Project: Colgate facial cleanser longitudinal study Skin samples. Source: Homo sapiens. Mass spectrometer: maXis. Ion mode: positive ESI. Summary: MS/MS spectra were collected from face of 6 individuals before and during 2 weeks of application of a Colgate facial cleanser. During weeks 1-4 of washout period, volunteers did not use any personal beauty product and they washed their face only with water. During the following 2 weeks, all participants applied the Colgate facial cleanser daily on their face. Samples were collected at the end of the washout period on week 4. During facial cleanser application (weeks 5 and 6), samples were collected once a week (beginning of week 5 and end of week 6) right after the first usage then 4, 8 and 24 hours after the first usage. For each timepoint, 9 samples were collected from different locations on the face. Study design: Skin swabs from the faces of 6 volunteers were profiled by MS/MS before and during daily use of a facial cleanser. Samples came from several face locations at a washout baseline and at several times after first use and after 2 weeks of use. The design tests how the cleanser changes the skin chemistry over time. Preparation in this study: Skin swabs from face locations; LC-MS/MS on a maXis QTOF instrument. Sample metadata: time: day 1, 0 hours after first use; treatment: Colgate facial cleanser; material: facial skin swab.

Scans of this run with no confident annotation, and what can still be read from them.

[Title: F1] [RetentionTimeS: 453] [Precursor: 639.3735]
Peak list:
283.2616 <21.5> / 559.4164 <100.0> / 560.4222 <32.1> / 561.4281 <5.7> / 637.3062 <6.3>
Likely formula C29H60O11S ([M+Na]+, ion C29H60NaO11S+).
Fragment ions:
- 559.4164 C29H60NaO8+
- 283.2616 C18H35O2+
Chance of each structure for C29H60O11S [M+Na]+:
- CCCCCCCCCCCCCCCOCCOCCOCCOCCOCCOCCOCCOS(=O)(=O)O (in silico): 14%
- CCCCCCCCCCCCCCCCOCCOCCOCCOCCOCCOCC(O)COS(=O)(=O)O (in silico): 3%
- none of these: 83%

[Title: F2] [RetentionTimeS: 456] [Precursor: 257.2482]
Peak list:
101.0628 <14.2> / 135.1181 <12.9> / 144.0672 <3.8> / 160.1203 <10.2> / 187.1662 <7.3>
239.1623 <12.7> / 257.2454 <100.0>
The ion is C16H33O2+. This scan alone may not settle the call.

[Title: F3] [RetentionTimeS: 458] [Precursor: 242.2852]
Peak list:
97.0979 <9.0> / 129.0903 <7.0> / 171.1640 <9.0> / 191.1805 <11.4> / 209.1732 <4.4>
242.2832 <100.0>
Tentative composition C16H36N+.

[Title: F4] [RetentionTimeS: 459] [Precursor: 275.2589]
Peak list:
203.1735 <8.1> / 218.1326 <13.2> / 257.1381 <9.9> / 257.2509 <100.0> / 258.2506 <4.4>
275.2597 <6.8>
Tentative composition C16H35O3+. This scan alone may not settle the call.

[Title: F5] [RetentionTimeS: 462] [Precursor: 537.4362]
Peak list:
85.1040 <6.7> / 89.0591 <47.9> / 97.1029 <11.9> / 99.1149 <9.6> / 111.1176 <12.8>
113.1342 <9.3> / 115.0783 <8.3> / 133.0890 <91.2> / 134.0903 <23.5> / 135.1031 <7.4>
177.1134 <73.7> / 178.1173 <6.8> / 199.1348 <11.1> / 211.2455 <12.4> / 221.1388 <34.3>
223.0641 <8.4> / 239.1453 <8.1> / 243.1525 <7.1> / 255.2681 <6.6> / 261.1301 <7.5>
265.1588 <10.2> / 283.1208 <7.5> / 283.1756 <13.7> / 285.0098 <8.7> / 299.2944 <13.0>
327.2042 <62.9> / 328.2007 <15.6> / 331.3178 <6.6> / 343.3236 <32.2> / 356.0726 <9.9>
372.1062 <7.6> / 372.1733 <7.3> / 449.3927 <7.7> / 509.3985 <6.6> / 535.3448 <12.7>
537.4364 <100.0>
Tentative composition C29H61O8+. This scan alone may not settle the call.

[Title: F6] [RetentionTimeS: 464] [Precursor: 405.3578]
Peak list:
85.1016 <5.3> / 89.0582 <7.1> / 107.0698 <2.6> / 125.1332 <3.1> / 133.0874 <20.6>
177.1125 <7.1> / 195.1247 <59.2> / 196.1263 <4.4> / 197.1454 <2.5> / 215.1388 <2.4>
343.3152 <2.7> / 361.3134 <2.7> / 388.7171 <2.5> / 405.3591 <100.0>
Tentative composition C23H49O5+. This scan alone may not settle the call.

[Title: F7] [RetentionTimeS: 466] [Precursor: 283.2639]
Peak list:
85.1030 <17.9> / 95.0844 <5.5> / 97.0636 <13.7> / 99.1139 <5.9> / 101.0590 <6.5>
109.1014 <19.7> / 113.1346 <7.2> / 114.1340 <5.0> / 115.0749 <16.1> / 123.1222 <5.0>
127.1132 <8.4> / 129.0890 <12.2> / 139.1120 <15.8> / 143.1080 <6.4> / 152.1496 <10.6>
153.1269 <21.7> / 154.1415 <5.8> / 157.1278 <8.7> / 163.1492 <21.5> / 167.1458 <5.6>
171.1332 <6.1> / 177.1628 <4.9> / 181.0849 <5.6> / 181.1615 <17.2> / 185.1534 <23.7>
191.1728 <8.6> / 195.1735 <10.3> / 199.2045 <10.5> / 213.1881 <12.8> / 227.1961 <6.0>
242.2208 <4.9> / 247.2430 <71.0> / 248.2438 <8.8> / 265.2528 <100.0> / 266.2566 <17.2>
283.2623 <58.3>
A weak lead: FA 18:1, C18H34O2, [M+H]+.
Fragment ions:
- 283.2623 C18H35O2+ (precursor)
- 265.2528 C18H33O+
- 247.2430 C18H31+
- 199.2045 C13H27O+
- 195.1735 C13H23O+
- 185.1534 C11H21O2+
- 153.1269 C10H17O+
- 139.1120 C9H15O+
- 115.0749 C6H11O2+
- 109.1014 C8H13+
- 101.0590 C5H9O2+
- 97.0636 C6H9O+
- 95.0844 C7H11+

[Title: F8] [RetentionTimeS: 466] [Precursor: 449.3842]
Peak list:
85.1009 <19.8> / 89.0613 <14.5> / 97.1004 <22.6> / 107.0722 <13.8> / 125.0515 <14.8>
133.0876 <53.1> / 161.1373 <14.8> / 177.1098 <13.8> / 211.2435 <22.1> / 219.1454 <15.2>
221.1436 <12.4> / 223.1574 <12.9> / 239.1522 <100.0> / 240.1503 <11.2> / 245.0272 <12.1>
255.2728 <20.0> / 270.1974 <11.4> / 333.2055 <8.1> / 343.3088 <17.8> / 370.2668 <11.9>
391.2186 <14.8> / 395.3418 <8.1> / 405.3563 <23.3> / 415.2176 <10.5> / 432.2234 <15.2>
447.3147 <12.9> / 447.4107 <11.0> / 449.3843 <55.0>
Likely formula C25H52O6 ([M+H]+, ion C25H53O6+). Much of the strong signal is not assigned to this ion.

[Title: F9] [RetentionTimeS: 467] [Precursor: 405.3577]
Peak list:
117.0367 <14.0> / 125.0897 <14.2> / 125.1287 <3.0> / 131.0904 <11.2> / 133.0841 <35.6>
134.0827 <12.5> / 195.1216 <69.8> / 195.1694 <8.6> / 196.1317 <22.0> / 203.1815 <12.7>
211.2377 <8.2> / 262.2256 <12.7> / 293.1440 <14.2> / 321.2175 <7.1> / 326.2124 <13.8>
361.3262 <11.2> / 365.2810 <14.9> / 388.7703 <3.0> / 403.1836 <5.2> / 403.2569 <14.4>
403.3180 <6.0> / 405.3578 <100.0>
Tentative composition C23H49O5+. This scan alone may not settle the call.

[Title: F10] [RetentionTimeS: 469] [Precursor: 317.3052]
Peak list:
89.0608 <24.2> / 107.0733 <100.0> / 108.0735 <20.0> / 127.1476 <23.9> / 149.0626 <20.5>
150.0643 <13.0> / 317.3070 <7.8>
Likely formula C19H40O3 ([M+H]+, ion C19H41O3+). Much of the strong signal is not assigned to this ion.

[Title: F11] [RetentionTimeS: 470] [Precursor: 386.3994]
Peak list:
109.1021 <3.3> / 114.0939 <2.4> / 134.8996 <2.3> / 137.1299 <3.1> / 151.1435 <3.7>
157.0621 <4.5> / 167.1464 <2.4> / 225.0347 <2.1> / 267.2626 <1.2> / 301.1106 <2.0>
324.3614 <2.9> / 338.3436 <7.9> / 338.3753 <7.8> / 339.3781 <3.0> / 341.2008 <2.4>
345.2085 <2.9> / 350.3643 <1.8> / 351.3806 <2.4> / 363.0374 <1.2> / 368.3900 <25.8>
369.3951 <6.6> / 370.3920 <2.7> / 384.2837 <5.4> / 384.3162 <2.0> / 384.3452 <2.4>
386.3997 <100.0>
Tentative composition C24H52NO2+.
Fragment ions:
- 386.3997 C24H52NO2+ (precursor)
- 368.3900 C24H50NO+
- 338.3753 C23H48N+
- 338.3436 C22H44NO+
- 324.3614 C22H46N+
- 109.1021 C8H13+

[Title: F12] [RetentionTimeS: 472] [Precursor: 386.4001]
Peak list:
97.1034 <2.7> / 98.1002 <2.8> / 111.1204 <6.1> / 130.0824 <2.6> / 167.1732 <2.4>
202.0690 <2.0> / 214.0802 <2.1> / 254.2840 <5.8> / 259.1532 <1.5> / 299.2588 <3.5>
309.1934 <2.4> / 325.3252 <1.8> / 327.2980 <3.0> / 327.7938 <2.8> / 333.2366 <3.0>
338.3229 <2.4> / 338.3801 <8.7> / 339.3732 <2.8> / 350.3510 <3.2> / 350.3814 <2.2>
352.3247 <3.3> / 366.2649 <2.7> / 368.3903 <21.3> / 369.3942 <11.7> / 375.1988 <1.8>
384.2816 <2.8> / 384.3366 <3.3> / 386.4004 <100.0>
Likely formula C24H51NO2 ([M+H]+, ion C24H52NO2+).
Fragment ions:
- 386.4004 C24H52NO2+ (precursor)
- 368.3903 C24H50NO+
- 338.3801 C23H48N+
- 254.2840 C17H36N+

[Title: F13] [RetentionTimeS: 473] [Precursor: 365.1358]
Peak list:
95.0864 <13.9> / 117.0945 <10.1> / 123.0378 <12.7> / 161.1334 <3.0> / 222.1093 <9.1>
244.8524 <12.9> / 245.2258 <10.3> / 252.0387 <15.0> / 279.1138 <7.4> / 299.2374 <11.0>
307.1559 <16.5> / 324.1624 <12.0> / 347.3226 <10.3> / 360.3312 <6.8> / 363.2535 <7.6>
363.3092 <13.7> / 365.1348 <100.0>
Tentative composition C20H22NaO5+. This scan alone may not settle the call.

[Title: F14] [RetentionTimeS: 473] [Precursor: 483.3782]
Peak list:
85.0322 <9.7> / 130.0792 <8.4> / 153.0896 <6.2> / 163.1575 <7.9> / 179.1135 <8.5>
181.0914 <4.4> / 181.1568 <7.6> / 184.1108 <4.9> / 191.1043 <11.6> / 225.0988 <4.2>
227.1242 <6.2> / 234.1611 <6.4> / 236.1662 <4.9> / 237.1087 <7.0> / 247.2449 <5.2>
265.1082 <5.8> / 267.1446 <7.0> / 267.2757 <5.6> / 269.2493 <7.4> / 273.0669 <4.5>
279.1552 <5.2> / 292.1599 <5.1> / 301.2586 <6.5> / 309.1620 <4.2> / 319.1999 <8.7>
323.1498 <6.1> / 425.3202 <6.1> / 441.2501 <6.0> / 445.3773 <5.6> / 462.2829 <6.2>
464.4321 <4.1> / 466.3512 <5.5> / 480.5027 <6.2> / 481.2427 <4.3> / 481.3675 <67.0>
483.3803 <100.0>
Tentative composition C30H52NaO3+. This scan alone may not settle the call.

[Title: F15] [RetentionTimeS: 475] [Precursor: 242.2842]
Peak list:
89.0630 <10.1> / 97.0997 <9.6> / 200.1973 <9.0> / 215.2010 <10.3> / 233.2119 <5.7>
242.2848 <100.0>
The ion is C16H36N+.

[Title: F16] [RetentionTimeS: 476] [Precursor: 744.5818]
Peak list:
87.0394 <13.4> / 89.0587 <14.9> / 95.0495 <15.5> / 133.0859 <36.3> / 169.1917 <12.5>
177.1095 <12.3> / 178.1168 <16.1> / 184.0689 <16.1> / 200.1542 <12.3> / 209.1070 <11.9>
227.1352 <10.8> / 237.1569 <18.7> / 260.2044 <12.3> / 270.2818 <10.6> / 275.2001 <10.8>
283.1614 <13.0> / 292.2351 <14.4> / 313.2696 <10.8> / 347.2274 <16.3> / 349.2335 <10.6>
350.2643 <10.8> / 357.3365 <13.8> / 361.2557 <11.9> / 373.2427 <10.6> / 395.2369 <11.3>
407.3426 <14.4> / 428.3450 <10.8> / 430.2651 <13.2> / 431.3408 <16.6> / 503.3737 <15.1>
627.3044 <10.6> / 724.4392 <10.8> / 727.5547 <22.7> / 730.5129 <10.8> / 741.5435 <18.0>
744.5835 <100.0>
The ion is C38H82NO12+. This scan alone may not settle the call.
